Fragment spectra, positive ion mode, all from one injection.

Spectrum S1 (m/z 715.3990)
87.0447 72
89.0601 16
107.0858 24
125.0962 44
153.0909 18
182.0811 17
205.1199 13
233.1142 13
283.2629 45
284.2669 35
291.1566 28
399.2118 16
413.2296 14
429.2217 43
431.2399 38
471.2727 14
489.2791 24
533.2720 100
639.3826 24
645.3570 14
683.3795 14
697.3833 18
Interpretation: Small ions: 125.0962 C8H13O+, 107.0858 C8H11+, 89.0601 C4H9O2+. Commonly read as 89.0601 (polyethylene glycol unit), though other structures fit. RT 865 s.

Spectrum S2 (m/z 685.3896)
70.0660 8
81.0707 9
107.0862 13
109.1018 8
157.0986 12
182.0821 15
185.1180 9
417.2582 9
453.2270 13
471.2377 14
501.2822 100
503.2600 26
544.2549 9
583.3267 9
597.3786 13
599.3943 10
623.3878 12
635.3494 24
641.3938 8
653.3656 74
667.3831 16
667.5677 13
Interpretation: Mass differences fit CH4O to 653.3656. Small ions: 109.1018 C8H13+. RT 862 s.

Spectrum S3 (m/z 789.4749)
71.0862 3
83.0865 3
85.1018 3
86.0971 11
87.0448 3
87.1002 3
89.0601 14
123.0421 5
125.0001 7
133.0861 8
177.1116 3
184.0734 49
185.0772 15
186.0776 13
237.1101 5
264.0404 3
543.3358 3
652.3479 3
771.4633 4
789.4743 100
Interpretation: Small ions: 133.0861 C6H13O3+, 89.0601 C4H9O2+. Commonly read as 133.0861 (polyethylene glycol unit), 89.0601 (polyethylene glycol unit), though other structures fit. RT 848 s.

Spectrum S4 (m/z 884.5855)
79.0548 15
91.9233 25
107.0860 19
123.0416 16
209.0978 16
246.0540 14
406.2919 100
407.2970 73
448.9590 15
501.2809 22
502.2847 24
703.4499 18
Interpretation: Small ions: 107.0860 C8H11+, 79.0548 C6H7+. RT 857 s.

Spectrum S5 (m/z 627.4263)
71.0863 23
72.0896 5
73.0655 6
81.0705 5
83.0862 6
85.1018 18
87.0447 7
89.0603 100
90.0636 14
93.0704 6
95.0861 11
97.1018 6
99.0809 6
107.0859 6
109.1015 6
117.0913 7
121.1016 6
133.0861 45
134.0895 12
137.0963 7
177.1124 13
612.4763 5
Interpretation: Small ions: 137.0963 C9H13O+, 133.0861 C6H13O3+, 117.0913 C6H13O2+, 95.0861 C7H11+, 93.0704 C7H9+, 89.0603 C4H9O2+, 87.0447 C4H7O2+, 85.1018 C6H13+. Commonly read as 133.0861 (polyethylene glycol unit), 89.0603 (polyethylene glycol unit), though other structures fit. RT 852 s.

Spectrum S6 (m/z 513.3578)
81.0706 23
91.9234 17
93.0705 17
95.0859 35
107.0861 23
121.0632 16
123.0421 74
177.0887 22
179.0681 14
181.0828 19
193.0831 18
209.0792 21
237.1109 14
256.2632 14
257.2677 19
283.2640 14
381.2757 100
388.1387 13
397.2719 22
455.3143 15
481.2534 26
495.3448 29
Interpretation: Small ions: 107.0861 C8H11+, 95.0859 C7H11+, 93.0705 C7H9+. RT 850 s.

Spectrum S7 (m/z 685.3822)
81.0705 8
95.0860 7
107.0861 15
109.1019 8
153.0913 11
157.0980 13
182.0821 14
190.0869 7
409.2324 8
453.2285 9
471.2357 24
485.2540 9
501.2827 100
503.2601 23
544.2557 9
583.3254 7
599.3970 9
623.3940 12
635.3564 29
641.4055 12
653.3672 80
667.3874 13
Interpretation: Small ions: 153.0913 C9H13O2+, 107.0861 C8H11+, 95.0860 C7H11+. RT 862 s.

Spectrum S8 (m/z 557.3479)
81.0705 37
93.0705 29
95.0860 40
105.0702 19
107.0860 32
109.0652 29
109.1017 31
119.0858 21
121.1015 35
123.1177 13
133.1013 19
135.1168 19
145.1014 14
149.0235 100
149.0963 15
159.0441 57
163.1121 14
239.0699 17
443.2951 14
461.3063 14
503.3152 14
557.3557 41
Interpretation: Ion formula probably C33H49O7+. This spectrum alone may not be enough to confirm it. RT 867 s.

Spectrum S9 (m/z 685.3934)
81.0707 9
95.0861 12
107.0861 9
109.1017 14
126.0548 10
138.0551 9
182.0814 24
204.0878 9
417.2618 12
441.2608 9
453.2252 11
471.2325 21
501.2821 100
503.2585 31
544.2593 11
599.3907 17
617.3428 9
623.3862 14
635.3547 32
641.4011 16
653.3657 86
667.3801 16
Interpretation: Small ions: 138.0551 C7H8NO2+, 126.0548 C6H8NO2+, 109.1017 C8H13+, 107.0861 C8H11+, 95.0861 C7H11+. RT 865 s.

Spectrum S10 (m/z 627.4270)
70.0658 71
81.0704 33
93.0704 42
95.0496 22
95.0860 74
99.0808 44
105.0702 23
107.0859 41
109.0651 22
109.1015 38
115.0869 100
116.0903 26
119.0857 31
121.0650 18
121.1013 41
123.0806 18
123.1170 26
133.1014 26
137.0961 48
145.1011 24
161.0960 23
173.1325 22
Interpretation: Small ions: 137.0961 C9H13O+, 121.1013 C9H13+, 115.0869 C5H11N2O+, 109.1015 C8H13+, 107.0859 C8H11+, 99.0808 C6H11O+, 95.0860 C7H11+, 93.0704 C7H9+. RT 851 s.

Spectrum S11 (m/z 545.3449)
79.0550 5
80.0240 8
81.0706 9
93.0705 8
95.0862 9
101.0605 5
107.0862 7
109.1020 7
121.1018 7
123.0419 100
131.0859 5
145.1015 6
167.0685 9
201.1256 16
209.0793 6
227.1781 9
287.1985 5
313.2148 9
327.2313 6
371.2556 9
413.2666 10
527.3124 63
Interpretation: Small ions: 145.1015 C11H13+, 121.1018 C9H13+, 107.0862 C8H11+, 93.0705 C7H9+, 80.0240 C3H2N3+. RT 852 s.

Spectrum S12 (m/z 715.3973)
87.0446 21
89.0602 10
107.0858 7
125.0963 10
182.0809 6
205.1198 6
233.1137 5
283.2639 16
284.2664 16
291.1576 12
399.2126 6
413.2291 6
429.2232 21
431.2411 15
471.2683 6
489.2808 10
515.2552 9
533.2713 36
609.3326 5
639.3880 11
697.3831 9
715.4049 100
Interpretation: Small ions: 125.0963 C8H13O+, 107.0858 C8H11+, 89.0602 C4H9O2+, 87.0446 C4H7O2+. Commonly read as 89.0602 (polyethylene glycol unit), though other structures fit. RT 866 s.

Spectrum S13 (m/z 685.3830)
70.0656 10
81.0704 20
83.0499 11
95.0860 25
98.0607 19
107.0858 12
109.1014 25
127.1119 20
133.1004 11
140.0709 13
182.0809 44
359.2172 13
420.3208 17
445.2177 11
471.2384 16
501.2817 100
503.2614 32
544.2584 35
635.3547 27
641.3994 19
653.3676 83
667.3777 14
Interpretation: Small ions: 140.0709 C7H10NO2+, 127.1119 C8H15O+, 109.1014 C8H13+, 107.0858 C8H11+, 95.0860 C7H11+, 81.0704 C6H9+, 70.0656 C4H8N+. RT 868 s.

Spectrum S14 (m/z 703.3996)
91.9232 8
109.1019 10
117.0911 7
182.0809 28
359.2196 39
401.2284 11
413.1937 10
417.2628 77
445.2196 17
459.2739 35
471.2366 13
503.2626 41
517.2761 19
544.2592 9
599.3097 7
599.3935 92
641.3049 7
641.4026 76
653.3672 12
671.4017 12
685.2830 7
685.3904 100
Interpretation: Mass differences fit H2O to 685.3904. Small ions: 117.0911 C6H13O2+. RT 863 s.

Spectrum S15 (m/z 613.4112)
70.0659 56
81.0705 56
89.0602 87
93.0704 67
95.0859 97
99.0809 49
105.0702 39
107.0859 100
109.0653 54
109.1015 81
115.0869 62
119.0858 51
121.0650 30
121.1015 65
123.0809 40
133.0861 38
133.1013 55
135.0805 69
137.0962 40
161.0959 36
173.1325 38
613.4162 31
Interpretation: Small ions: 135.0805 C9H11O+, 121.1015 C9H13+, 115.0869 C5H11N2O+, 109.1015 C8H13+, 107.0859 C8H11+, 95.0859 C7H11+, 93.0704 C7H9+, 89.0602 C4H9O2+. Commonly read as 89.0602 (polyethylene glycol unit), though other structures fit. RT 853 s.

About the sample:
Sample origin: Streptomyces scabiei
Mass spectrometer: Q Exactive
Strain: 87.22
Medium: modified YMS agar
Extract: ethyl acetate
Genotype: wild type
Data set: Streptomyces scabiei 87.22 MYMm/YMSm/OBA positive and negative ionization mode
